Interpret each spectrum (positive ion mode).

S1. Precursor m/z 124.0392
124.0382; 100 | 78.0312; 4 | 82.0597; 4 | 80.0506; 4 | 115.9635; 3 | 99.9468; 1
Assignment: Composition C6H6NO2+; not identified further. RT 10.4 min.

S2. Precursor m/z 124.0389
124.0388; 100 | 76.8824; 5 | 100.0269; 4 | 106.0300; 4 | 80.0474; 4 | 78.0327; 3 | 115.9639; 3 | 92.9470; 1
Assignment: Likely formula C6H5NO2 ([M+H]+, ion C6H6NO2+). RT 10.4 min.

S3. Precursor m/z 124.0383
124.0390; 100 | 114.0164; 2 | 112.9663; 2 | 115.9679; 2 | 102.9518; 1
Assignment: Composition C6H6NO2+; not identified further. This scan alone may not settle the call. RT 10.5 min.

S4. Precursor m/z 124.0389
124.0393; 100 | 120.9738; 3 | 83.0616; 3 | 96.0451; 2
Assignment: Best ion formula, uncertain: C6H6NO2+. This scan alone may not settle the call. RT 10.5 min.

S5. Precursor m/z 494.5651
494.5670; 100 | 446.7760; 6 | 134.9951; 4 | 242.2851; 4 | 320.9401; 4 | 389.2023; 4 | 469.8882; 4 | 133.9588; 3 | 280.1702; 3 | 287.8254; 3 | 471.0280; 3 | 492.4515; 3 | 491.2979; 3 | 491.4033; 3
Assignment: Best ion formula, uncertain: C34H72N+. RT 10.7 min.

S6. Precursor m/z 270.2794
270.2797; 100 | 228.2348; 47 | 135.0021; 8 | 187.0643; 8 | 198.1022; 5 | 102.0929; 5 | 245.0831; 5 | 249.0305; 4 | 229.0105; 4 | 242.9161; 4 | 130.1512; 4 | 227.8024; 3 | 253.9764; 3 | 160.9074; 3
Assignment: Best ion formula, uncertain: C17H36NO+. This scan alone may not settle the call. RT 10.4 min.

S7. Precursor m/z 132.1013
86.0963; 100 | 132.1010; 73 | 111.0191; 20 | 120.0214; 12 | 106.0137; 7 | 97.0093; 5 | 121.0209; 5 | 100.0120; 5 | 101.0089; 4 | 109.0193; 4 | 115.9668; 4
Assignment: [M+H]+ of C6H13NO2; a weak lead is Leucine, CC(C)CC(N)C(=O)O or something close to it. Likely class: Carboxylic acids and derivatives. (p = 0.63). RT 10.8 min.
Fragment ions: 132.1010 = C6H14NO2+ precursor; 86.0963 = C5H12N+ (loss of CH2O2)
Chance of each structure for C6H13NO2 [M+H]+: Leucine, CC(C)CC(N)C(=O)O, p=63%; Isoleucine, CCC(C)C(N)C(=O)O, p=8%; none of these, p=29%

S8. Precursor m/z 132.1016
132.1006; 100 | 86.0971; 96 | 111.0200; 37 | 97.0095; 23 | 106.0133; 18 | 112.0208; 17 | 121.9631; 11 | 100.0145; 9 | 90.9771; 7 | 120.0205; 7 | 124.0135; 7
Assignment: [M+H]+ of C6H13NO2; a weak lead is Leucine, CC(C)CC(N)C(=O)O or something close to it. RT 10.7 min.

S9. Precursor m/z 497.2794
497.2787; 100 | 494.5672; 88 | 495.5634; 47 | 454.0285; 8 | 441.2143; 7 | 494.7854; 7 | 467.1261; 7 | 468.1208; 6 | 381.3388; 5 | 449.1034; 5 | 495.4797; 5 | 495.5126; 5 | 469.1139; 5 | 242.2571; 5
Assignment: Composition C28H43NaO4P+; not identified further. Another ion of the same compound would help confirm this. Some main peaks are unassigned, so the spectrum may be mixed. RT 10.9 min.

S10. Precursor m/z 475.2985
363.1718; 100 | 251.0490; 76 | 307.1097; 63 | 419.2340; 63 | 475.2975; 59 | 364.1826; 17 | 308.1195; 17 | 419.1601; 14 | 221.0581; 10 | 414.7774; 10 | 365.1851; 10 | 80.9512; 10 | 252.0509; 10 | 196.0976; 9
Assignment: Tentatively bis(2,4-ditert-butylphenyl) hydrogen phosphate, CC(C)(C)c1ccc(OP(=O)(O)Oc2ccc(C(C)(C)C)cc2C(C)(C)C)c(C(C)(C)C)c1 (C28H43O4P, [M+H]+). This scan alone may not settle the call. (p = 0.52). RT 10.9 min.
Fragment ions: 475.2975 = C28H44O4P+ precursor; 419.2340 = C24H36O4P+ (loss of C4H8); 365.1851 = C20H30O4P+; 363.1718 = C20H28O4P+; 307.1097 = C16H20O4P+
Chance of each structure for C28H43O4P [M+H]+: bis(2,4-ditert-butylphenyl) hydrogen phosphate, CC(C)(C)c1ccc(OP(=O)(O)Oc2ccc(C(C)(C)C)cc2C(C)(C)C)c(C(C)(C)C)c1, p=52%; bis(3,5-ditert-butylphenyl) hydrogen phosphate, CC(C)(C)c1cc(OP(=O)(O)Oc2cc(C(C)(C)C)cc(C(C)(C)C)c2)cc(C(C)(C)C)c1, p=3%; none of these, p=45%

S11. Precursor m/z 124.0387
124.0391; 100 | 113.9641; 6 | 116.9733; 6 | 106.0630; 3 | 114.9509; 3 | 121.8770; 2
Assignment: Best ion formula, uncertain: C6H6NO2+. This scan alone may not settle the call. RT 10.5 min.

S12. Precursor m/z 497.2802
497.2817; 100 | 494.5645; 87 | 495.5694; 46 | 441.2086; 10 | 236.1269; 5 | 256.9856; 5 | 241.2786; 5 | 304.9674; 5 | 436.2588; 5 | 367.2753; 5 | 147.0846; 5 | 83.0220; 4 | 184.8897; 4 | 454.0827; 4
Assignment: Best ion formula, uncertain: C28H43NaO4P+. Another ion of the same compound would help confirm this. Some main peaks are unassigned, so the spectrum may be mixed. RT 10.9 min.

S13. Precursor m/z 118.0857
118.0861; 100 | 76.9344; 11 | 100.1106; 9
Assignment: Best ion formula, uncertain: C5H12NO2+. This scan alone may not settle the call. RT 10.9 min.

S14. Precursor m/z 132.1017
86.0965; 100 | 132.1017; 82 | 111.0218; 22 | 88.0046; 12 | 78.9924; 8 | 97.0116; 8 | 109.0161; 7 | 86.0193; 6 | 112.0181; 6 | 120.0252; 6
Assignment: [M+H]+ of C6H13NO2; a weak lead is Leucine, CC(C)CC(N)C(=O)O or something close to it. Likely class: Carboxylic acids and derivatives. This scan alone may not settle the call. (p = 0.58). RT 10.7 min.
Fragment ions: 132.1017 = C6H14NO2+ precursor; 86.0965 = C5H12N+ (loss of CH2O2)
Chance of each structure for C6H13NO2 [M+H]+: Leucine, CC(C)CC(N)C(=O)O, p=58%; Isoleucine, CCC(C)C(N)C(=O)O, p=8%; none of these, p=34%

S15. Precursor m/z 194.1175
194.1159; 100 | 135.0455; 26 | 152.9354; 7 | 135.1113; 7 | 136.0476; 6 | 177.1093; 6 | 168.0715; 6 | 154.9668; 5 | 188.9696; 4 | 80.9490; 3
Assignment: Best ion formula, uncertain: C11H16NO2+. RT 10.8 min.

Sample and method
MS platform: maXis
Sample: run type: blank
Data set: CalTech murine model autism study
